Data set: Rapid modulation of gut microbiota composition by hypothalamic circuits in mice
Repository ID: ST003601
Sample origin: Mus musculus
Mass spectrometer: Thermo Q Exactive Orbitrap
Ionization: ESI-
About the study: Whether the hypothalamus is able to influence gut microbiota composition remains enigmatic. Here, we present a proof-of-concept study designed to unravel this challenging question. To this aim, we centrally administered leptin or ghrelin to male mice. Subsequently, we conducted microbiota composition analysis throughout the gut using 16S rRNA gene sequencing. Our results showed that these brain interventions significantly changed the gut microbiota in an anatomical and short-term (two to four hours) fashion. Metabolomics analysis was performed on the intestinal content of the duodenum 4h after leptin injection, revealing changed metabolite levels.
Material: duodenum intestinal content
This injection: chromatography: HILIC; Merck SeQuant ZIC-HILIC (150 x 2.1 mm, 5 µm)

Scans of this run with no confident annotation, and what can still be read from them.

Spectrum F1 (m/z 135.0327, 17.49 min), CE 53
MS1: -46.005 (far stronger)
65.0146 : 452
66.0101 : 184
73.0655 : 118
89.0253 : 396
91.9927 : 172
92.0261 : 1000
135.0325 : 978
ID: Precursor loses HNCO to 92.0261.

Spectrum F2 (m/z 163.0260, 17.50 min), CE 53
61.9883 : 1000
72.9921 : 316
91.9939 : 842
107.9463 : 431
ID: Ion formula probably C6H3N4O2-. Much of the strong signal is not assigned to this ion. The spectrum may be mixed.

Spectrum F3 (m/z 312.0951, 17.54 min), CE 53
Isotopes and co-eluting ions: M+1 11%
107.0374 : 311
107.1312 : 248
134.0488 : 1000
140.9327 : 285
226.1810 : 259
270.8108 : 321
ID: Ion formula probably C11H14N5O6-.
Chance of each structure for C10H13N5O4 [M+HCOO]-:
  Adenosine, Nc1ncnc2c1ncn2C1OC(CO)C(O)C1O (30%)
  none of these (70%)
Fragment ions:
  m/z 134.0488 C7H6N2O-•

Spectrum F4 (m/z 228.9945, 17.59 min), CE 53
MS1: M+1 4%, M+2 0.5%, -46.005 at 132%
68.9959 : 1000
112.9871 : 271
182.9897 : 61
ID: Ion formula probably C4H3F6O4-.
Fragment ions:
  m/z 68.9959 CF3-
  m/z 182.9897 C3HF6O2- (CH2O2 lost)

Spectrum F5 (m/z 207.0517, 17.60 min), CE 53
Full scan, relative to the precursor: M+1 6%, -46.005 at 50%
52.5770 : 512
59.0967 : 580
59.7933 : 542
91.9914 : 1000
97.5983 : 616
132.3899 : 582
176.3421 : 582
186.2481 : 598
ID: Ion formula probably C7H11O7-. A better scan would help confirm this. Much of the strong signal is not assigned to this ion.

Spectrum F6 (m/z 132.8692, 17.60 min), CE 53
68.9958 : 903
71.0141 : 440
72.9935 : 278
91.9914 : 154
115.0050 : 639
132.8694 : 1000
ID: Unknown. The spectrum may be mixed.

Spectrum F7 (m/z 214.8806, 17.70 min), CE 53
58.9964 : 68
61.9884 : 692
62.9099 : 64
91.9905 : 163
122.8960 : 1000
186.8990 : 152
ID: Likely inorganic or metal-containing ion.

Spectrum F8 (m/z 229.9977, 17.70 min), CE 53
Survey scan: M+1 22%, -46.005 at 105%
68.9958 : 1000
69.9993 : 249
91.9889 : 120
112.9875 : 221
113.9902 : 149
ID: Ion formula probably C4H3F6O4-. The selected precursor is its M+1 isotope peak.

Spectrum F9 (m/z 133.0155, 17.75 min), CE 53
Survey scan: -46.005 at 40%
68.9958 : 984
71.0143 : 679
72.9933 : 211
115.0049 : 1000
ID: Ion formula probably C5HN4O-. A better scan would help confirm this.

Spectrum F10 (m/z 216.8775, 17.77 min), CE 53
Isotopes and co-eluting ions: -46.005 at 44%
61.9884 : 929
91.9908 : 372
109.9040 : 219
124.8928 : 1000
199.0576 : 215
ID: Likely inorganic or metal-containing ion.

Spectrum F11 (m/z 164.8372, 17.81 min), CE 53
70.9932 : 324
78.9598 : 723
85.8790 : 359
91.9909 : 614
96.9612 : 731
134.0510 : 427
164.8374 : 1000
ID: Likely inorganic or metal-containing ion. A better scan would help confirm this.

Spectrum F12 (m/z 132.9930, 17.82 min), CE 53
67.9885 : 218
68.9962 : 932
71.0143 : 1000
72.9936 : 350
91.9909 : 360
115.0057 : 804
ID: Low-mass fragments fit 71.0143 C3H3O2-. The spectrum may be mixed.

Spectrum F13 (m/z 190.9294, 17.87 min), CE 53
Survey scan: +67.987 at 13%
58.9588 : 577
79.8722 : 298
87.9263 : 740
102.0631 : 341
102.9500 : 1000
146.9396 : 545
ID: Likely inorganic or metal-containing ion.

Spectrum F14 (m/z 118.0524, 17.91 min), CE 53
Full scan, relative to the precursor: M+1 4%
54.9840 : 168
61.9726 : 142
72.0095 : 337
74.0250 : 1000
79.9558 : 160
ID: Precursor loses C2H6O to 72.0095. Low-mass fragments fit 74.0250 C2H4NO2-, 72.0095 C2H2NO2-.

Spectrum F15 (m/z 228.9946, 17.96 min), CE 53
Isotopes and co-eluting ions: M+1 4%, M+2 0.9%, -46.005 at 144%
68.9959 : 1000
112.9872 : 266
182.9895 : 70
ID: Ion formula probably C4H3F6O4-.
Fragment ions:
  m/z 68.9959 CF3-
  m/z 182.9895 C3HF6O2- (CH2O2 lost)
